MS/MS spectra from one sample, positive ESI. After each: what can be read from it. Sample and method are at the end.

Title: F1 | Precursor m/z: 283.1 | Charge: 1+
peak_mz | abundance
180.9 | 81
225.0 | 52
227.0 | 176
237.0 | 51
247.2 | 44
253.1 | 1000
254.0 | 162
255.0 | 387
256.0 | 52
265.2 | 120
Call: Tentative composition C16H11O5+. This spectrum alone may not be enough to confirm it. Eluted at 85.6 min. Collision energy 35.

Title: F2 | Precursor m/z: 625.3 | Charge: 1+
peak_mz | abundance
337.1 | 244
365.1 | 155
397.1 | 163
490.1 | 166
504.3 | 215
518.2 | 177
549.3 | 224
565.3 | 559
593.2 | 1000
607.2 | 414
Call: Tentative composition C35H37N4O7+. This spectrum alone may not be enough to confirm it. Eluted at 86.4 min. Collision energy 35.

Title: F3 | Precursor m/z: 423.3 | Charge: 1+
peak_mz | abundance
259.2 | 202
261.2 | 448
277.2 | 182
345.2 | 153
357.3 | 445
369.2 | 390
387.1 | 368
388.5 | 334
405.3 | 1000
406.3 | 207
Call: Tentative composition C24H39O6+. This spectrum alone may not be enough to confirm it. Eluted at 87.1 min. Collision energy 35.

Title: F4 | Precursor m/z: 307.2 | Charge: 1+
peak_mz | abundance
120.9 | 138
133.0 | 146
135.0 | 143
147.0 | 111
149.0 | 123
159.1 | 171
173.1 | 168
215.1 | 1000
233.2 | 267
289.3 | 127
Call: Tentative composition C19H31O3+. This spectrum alone may not be enough to confirm it. Eluted at 87.6 min. Collision energy 35.

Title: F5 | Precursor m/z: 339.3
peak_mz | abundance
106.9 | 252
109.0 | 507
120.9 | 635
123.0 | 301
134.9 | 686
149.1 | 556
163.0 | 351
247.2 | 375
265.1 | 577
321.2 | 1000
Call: Tentative composition C21H39O3+. This spectrum alone may not be enough to confirm it. Eluted at 86.6 min. Collision energy 35.

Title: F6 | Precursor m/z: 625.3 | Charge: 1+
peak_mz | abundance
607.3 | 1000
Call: Tentative composition C35H37N4O7+. This spectrum alone may not be enough to confirm it. Confidence 0.63. Eluted at 87.4 min. Collision energy 35.

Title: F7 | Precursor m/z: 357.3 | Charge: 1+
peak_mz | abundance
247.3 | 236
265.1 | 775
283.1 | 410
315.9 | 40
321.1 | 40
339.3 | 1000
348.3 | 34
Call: Tentative composition C21H41O4+. This spectrum alone may not be enough to confirm it. Eluted at 83.4 min. Collision energy 35.

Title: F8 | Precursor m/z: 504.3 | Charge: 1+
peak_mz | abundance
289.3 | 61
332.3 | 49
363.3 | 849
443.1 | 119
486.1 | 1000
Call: Tentative composition C25H47NO7P+. This spectrum alone may not be enough to confirm it. Eluted at 83.3 min. Collision energy 35.

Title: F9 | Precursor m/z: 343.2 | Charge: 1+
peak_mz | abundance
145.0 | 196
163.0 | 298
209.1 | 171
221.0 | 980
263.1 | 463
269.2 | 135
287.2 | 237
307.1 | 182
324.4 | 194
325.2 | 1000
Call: Tentative composition C22H31O3+. This spectrum alone may not be enough to confirm it. Eluted at 85.9 min. Collision energy 35.

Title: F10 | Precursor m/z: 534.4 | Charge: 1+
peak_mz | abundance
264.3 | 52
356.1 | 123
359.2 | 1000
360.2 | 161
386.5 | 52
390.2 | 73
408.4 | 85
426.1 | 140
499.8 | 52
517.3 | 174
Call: Tentative composition C27H52NO9+. This spectrum alone may not be enough to confirm it. Eluted at 87.3 min. Collision energy 35.

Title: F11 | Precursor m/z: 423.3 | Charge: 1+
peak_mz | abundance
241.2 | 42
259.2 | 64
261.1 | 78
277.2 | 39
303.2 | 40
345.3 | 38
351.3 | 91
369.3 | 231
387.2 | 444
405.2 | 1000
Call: Tentative composition C24H39O6+. This spectrum alone may not be enough to confirm it. Eluted at 82.3 min. Collision energy 35.

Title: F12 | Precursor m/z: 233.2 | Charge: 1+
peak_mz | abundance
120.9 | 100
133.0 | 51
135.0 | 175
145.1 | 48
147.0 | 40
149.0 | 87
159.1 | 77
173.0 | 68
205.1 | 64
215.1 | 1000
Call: Tentative composition C16H25O+. This spectrum alone may not be enough to confirm it. Eluted at 87.6 min. Collision energy 35.

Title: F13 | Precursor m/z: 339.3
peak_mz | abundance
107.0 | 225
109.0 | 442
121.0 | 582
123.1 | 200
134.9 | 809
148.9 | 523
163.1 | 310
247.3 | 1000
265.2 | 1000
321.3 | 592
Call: Tentative composition C21H39O3+. This spectrum alone may not be enough to confirm it. Eluted at 85.0 min. Collision energy 35.

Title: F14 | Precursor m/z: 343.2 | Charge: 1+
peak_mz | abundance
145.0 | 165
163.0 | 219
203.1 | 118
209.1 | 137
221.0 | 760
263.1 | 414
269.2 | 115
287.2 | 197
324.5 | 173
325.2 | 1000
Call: Tentative composition C22H31O3+. This spectrum alone may not be enough to confirm it. Eluted at 86.6 min. Collision energy 35.

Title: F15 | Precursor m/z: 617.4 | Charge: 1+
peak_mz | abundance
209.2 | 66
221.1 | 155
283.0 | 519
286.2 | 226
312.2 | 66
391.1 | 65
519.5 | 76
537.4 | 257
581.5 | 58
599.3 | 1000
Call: Tentative composition C40H57O5+. This spectrum alone may not be enough to confirm it. Eluted at 85.2 min. Collision energy 35.

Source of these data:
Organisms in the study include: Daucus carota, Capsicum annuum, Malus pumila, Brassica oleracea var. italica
MS platform: LTQ-FT (Thermo Fisher Scientific)
Sample metadata: tissue: shoot; isolate: KDRI2022_SE62_KP013; organism: Spinacia oleracea
Study: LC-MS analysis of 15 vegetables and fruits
